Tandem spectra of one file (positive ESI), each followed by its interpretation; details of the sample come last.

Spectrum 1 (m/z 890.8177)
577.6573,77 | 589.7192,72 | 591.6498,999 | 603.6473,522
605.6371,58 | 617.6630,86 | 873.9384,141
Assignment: The ion is C56H108NO6+. This scan alone may not settle the call. Elutes at 28.5 min.

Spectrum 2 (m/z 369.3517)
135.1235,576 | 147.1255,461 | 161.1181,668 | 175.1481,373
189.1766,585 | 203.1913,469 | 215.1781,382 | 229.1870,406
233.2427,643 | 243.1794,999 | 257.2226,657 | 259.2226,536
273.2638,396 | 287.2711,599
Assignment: Tentative composition C27H45+. This scan alone may not settle the call. Some main peaks are unassigned, so the spectrum may be mixed. Elutes at 28.7 min.

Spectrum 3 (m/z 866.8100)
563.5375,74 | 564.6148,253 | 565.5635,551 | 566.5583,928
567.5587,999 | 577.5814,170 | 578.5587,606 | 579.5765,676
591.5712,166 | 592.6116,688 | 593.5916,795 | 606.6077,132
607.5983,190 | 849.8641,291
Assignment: Tentative composition C54H106NO6+. The selected precursor is its M+2 isotope peak. Elutes at 28.4 min.

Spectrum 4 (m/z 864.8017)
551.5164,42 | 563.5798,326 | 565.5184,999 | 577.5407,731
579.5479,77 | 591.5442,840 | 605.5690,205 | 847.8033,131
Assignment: The ion is C54H106NO6+. This scan alone may not settle the call. Elutes at 28.5 min.

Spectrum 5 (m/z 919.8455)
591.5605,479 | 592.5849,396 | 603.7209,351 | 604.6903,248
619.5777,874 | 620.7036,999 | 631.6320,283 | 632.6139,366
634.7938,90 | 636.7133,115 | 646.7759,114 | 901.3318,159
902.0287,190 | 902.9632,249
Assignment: Tentative composition C57H111N2O6+. This ion alone may not settle the call. Elutes at 28.8 min.

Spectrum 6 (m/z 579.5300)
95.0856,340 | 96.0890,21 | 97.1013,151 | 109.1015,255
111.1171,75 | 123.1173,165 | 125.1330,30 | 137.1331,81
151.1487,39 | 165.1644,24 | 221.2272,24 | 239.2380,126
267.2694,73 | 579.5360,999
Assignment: Low-mass fragments fit 151.1487 C11H19+, 137.1331 C10H17+, 125.1330 C9H17+, 123.1173 C9H15+, 111.1171 C8H15+, 109.1015 C8H13+, 97.1013 C7H13+, 95.0856 C7H11+. Elutes at 28.8 min.

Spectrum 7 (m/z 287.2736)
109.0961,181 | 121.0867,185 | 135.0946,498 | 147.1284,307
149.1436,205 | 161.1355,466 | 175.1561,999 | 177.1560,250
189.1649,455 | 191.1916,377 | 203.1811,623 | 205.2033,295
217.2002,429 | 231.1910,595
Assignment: The ion is C21H35+. This scan alone may not settle the call. Some main peaks are unassigned, so the spectrum may be mixed. Elutes at 28.6 min.

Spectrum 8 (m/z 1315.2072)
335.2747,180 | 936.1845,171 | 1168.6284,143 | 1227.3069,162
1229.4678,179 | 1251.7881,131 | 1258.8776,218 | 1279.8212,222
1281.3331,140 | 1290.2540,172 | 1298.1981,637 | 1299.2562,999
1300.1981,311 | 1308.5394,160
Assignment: The ion is C90H156NO4+. This ion alone may not settle the call. Some main peaks are unassigned, so the spectrum may be mixed. Elutes at 28.7 min.

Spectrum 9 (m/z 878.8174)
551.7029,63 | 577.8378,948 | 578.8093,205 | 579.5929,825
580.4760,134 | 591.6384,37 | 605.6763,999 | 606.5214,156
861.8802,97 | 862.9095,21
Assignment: Tentative composition C55H108NO6+. Elutes at 28.7 min.

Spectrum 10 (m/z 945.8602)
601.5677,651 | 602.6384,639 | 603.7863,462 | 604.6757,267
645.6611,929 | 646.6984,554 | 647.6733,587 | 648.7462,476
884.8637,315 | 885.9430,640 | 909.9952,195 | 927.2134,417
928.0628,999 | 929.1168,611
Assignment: Tentative composition C59H113N2O6+. This ion alone may not settle the call. Elutes at 28.7 min.

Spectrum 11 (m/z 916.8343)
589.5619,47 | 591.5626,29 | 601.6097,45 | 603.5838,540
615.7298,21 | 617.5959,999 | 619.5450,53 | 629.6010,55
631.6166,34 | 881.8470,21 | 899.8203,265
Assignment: Tentative composition C58H110NO6+. Elutes at 28.4 min.

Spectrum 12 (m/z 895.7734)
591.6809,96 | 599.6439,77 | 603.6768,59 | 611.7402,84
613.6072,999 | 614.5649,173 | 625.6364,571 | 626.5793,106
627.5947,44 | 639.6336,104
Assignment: The ion is C56H104NaO6+. This scan alone may not settle the call. Elutes at 28.4 min.

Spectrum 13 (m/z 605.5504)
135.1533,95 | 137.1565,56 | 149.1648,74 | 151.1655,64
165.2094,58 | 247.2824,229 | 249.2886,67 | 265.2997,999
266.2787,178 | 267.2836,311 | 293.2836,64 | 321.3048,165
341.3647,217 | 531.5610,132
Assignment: The ion is C39H73O4+. This scan alone may not settle the call. Elutes at 28.7 min.

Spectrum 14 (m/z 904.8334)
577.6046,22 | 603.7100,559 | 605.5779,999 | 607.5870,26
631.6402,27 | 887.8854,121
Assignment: Tentative composition C57H110NO6+. Estimated probability 0.84. Elutes at 28.8 min.

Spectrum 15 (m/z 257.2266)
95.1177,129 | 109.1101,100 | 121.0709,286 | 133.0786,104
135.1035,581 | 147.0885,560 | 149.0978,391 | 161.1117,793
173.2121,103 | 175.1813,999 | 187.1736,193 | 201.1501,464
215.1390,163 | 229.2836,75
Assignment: The ion is C19H29+. This scan alone may not settle the call. Some main peaks are unassigned, so the spectrum may be mixed. Elutes at 28.5 min.

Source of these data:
Organism or sample type: Homo sapiens
MS platform: LTQ Velos ETD
Study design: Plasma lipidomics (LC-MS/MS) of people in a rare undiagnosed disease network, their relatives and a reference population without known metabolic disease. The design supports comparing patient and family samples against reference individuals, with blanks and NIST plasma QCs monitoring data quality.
This injection: material: blood plasma; method: LC-MS/MS lipidomics positive mode; clinical group: reference population, no known metabolic disease
Project: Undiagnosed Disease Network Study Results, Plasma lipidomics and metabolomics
